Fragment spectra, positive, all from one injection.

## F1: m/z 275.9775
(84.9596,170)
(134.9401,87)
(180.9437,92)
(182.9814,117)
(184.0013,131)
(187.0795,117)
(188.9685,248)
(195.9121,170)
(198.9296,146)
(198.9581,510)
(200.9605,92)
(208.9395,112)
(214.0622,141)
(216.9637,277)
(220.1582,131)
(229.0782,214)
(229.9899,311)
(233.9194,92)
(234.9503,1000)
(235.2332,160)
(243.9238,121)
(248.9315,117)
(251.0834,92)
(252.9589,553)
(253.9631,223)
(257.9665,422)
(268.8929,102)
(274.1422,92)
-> Reads as inorganic or metal-containing ion. This scan alone may not settle the call. (p = 0.75). Retention 3.4 min.

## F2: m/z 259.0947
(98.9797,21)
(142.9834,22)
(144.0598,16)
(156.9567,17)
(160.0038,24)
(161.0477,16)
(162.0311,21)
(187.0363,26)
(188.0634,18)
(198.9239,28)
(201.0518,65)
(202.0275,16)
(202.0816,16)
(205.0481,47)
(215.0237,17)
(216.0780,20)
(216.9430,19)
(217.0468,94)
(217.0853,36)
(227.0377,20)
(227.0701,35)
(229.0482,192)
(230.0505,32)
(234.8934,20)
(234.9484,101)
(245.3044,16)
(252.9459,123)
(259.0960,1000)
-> Ion formula C15H15O4+; adduct and structure open. This scan alone may not settle the call. Retention 3.6 min.

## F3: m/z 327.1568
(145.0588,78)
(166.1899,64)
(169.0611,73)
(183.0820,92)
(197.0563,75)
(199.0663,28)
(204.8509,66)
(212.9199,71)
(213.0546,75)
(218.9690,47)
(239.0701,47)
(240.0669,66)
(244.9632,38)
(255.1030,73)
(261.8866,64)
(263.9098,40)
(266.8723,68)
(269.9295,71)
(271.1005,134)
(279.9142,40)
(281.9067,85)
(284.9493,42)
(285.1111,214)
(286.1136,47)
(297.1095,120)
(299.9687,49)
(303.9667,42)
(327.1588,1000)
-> Ion formula C20H23O4+; adduct and structure open. This scan alone may not settle the call. Retention 3.3 min.

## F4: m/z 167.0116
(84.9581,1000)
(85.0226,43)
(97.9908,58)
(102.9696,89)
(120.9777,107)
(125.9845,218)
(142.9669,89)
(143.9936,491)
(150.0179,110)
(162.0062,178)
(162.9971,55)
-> Reads as inorganic or metal-containing ion. (p = 0.80). Retention 4.6 min.

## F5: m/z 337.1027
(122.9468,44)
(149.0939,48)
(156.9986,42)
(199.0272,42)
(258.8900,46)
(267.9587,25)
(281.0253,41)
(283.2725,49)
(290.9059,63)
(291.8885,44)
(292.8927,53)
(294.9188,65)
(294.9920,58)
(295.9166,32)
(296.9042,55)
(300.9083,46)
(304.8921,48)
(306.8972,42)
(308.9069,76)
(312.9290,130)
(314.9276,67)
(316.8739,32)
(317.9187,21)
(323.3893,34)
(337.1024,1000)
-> Tentative composition C18H18NaO5+. This ion alone may not settle the call. Retention 4.3 min.

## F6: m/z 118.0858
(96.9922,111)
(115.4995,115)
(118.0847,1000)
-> Ion formula C5H12NO2+; adduct and structure open. This scan alone may not settle the call. Retention 3.8 min.

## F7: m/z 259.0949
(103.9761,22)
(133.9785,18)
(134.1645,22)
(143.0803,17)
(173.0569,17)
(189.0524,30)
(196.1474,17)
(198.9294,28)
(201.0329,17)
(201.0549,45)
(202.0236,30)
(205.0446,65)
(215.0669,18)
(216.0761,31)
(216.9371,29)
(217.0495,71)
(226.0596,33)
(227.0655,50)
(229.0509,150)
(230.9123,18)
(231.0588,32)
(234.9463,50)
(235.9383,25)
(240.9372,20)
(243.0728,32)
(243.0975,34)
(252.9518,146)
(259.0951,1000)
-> Tentative composition C15H15O4+. Retention 4.2 min.

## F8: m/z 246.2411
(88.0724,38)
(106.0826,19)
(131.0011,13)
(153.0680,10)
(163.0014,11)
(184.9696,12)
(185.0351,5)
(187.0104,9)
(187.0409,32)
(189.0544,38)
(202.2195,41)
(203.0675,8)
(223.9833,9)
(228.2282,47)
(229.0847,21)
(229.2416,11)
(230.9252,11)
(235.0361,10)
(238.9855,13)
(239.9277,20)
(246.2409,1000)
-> Ion formula C14H32NO2+; adduct and structure open. This scan alone may not settle the call. Retention 4.2 min.

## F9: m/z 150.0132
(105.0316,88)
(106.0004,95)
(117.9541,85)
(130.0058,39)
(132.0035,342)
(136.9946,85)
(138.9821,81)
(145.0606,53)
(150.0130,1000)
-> Neutral losses: H2O to 132.0035, HF to 130.0058. No formula scored well. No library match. Retention 4.6 min.

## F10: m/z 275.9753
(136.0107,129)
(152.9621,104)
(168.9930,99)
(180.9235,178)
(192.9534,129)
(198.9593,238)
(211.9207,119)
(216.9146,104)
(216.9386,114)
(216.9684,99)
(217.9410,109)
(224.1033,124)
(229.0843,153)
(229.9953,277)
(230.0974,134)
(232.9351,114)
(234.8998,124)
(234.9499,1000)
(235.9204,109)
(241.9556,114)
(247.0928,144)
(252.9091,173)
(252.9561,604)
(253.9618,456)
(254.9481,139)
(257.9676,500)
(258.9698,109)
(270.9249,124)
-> Reads as inorganic or metal-containing ion. This scan alone may not settle the call. (p = 0.65). Retention 3.9 min.

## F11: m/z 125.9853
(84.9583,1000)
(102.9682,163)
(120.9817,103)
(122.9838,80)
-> Probably not a sample metabolite as such: calcium adduct ion, CaC3H4NO2+. (p = 0.89). Retention 3.9 min.

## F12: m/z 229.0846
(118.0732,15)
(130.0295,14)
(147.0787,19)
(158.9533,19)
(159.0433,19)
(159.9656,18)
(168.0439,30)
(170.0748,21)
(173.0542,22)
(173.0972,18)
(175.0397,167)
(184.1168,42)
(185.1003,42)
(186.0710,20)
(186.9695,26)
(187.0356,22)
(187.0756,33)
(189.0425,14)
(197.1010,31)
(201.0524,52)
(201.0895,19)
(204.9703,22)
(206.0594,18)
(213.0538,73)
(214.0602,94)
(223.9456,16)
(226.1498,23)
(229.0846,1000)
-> Tentative composition C14H13O3+. Retention 4.3 min.

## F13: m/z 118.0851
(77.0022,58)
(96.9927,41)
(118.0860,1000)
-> Tentative composition C5H12NO2+. This scan alone may not settle the call. Retention 4.4 min.

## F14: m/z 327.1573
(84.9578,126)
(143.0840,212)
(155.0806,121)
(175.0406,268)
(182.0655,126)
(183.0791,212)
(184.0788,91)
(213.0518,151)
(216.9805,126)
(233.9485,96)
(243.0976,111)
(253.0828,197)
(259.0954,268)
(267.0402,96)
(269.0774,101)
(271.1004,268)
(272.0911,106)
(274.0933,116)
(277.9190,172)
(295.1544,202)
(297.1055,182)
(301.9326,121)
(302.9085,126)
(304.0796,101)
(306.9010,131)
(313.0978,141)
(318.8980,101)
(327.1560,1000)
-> Tentative composition C20H23O4+. This scan alone may not settle the call. Much of the strong signal is not assigned to this ion. Retention 3.9 min.

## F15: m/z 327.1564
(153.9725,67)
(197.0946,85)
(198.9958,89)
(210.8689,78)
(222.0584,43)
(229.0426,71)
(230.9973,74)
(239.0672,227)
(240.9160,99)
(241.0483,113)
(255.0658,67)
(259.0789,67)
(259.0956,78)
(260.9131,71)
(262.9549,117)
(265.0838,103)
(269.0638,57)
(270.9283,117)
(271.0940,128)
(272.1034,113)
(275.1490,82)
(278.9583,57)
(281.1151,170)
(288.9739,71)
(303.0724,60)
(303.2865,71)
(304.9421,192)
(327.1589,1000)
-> Tentative composition C20H23O4+. This scan alone may not settle the call. Retention 4.5 min.

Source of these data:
Organism or sample type: Citrus sinensis
Mass spectrometer: maXis 4G
Preparation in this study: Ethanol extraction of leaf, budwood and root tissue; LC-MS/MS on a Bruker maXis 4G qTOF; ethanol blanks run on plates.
Disease rating: 3.5
Extract: ethanol
Setting: orchard grove
Genotype: rootstock Cleopatra Mandarin
Strain: Temple scion
Material: Leaf
Dataset: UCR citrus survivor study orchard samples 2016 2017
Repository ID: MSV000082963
